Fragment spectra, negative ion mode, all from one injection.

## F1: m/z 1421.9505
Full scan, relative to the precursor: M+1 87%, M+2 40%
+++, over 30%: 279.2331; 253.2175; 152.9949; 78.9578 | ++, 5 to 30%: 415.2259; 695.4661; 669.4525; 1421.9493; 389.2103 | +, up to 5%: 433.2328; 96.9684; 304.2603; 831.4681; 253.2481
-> C79H139O17P2-; most likely C79H140O17P2 as [M-H]-. No structure assigned. Class: Glycerophospholipids. Confidence 0.73. Retention time: 487 s. CE 30.
Fragment ions: 152.9949 = C3H6O5P- | 253.2175 = C16H29O2- | 279.2331 = C18H31O2- | 1421.9493 = C79H139O17P2- precursor

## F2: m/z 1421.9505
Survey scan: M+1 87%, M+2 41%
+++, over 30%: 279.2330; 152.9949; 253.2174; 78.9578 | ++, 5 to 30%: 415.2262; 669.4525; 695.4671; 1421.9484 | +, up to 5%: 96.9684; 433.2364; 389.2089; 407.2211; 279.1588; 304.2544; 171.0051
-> C79H139O17P2-; most likely C79H140O17P2 as [M-H]-. No structure assigned. Class: Glycerophospholipids. Confidence 0.73. Retention time: 483 s. CE 30.
Fragment ions: 152.9949 = C3H6O5P- | 253.2174 = C16H29O2- | 279.2330 = C18H31O2- | 389.2089 = C19H34O6P- | 1421.9484 = C79H139O17P2- precursor

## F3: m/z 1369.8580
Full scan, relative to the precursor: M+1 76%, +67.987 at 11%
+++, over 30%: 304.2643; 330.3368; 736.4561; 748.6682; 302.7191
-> C68H125N2O25-; most likely C66H122N2O23 as [M+CH3COO]-. No structure assigned. This ion alone may not settle the call. Confidence 0.73. Retention time: 375 s. CE 30.
Fragment ions: 304.2643 = C20H34NO- | 330.3368 = C20H44NO2-

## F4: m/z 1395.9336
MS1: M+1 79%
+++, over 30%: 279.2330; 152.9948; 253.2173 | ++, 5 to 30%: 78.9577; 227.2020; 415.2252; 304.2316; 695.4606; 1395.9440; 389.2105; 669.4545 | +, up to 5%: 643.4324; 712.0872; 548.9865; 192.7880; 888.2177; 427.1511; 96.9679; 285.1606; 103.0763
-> Ion formula probably C77H137O17P2-. Confidence 0.53. Retention time: 484 s. CE 30.
Fragment ions: 227.2020 = C14H27O2- | 253.2173 = C16H29O2- | 279.2330 = C18H31O2- | 415.2252 = C21H36O6P- | 1395.9440 = C77H137O17P2- precursor

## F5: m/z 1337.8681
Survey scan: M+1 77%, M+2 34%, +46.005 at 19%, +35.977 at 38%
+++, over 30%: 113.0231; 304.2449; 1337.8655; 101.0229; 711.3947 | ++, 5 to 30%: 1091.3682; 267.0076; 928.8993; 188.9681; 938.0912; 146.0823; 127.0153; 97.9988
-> Ion formula probably C68H125N2O23-. Retention time: 409 s. CE 30.

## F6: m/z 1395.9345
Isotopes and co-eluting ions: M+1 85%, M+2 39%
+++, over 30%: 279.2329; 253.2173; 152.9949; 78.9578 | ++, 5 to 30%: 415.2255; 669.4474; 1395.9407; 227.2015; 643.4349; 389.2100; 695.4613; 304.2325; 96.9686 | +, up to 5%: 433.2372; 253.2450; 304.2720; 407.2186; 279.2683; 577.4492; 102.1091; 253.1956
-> Ion formula probably C77H137O17P2-. Confidence 0.53. Retention time: 482 s. CE 30.
Fragment ions: 96.9686 = H2O4P- | 152.9949 = C3H6O5P- | 227.2015 = C14H27O2- | 253.2173 = C16H29O2- | 279.2329 = C18H31O2- | 389.2100 = C19H34O6P- | 415.2255 = C21H36O6P- | 1395.9407 = C77H137O17P2- precursor

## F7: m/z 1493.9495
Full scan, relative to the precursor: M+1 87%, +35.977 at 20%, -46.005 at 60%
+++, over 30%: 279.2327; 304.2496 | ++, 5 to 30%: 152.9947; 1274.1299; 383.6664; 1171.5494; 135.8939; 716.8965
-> Ion formula probably C83H140NaO17P2-. This ion alone may not settle the call. Confidence 0.73. Retention time: 482 s. CE 30.
Fragment ions: 279.2327 = C18H31O2-

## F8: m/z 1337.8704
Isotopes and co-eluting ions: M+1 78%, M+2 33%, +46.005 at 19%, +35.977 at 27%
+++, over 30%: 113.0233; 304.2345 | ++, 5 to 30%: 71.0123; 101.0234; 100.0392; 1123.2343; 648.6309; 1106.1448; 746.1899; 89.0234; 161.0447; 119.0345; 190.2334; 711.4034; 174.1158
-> C68H125N2O23-; most likely C68H126N2O23 as [M-H]-. No structure assigned. Retention time: 413 s. CE 30.

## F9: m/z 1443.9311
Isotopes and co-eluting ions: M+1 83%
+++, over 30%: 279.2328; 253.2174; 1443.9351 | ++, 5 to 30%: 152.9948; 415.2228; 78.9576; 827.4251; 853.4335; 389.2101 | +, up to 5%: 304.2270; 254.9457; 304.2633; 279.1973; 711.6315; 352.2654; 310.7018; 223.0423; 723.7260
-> Ion formula probably C79H138NaO17P2-. Class: Glycerophospholipids. This ion alone may not settle the call. Confidence 0.79. Retention time: 486 s. CE 30.
Fragment ions: 253.2174 = C16H29O2- | 279.2328 = C18H31O2- | 415.2228 = C19H37NaO6P- | 1443.9351 = C79H138NaO17P2- precursor

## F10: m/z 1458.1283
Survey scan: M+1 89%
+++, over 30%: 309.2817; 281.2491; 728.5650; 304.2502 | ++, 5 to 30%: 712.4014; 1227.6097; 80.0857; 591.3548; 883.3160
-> Ion formula probably C82H159N2O14P2-. This ion alone may not settle the call. Retention time: 387 s. CE 30.

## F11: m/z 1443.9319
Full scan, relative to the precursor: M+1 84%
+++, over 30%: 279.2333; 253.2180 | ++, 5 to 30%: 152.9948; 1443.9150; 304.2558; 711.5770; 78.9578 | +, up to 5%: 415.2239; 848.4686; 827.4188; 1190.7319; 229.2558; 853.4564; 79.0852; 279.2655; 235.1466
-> Ion formula probably C79H138NaO17P2-. This ion alone may not settle the call. Confidence 0.79. Retention time: 482 s. CE 30.
Fragment ions: 253.2180 = C16H29O2- | 279.2333 = C18H31O2- | 1443.9150 = C79H138NaO17P2- precursor

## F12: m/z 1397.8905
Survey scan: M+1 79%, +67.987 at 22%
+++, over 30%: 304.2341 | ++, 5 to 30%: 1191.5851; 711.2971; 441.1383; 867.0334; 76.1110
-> Ion formula probably C70H129N2O25-. This ion alone may not settle the call. Retention time: 411 s. CE 30.

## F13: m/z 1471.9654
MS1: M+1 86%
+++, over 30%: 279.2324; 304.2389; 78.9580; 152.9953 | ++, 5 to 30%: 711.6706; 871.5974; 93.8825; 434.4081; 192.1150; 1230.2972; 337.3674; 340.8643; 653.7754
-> C83H141O17P2-; most likely C83H142O17P2 as [M-H]-. No structure assigned. Retention time: 481 s. CE 30.

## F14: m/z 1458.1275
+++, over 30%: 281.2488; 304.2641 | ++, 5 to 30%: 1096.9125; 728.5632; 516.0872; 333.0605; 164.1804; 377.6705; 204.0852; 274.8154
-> Likely the lipid PE O-36:2 (C41H80NO7P, [2M-H]-). This ion alone may not settle the call. Confidence 0.88. Retention time: 391 s. CE 30.
Fragment ions: 304.2641 = C20H34NO-

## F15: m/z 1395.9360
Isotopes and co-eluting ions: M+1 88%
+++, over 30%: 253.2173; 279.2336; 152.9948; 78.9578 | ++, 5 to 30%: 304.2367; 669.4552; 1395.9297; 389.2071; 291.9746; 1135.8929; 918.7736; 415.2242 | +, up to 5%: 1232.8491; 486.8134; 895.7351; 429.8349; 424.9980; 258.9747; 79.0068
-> Ion formula probably C77H137O17P2-. Confidence 0.53. Retention time: 478 s. CE 30.
Fragment ions: 152.9948 = C3H6O5P- | 253.2173 = C16H29O2- | 279.2336 = C18H31O2- | 415.2242 = C21H36O6P- | 1395.9297 = C77H137O17P2- precursor

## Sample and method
Source: Homo sapiens
MS platform: Thermo Q Exactive HF hybrid Orbitrap
Time: 6 days
Genotype: HADHA mutant
Treatment: fatty acid supplementation
Material: iPSC-derived cardiomyocytes
Method: reversed phase C18, negative mode
Mass range: highmz
Study: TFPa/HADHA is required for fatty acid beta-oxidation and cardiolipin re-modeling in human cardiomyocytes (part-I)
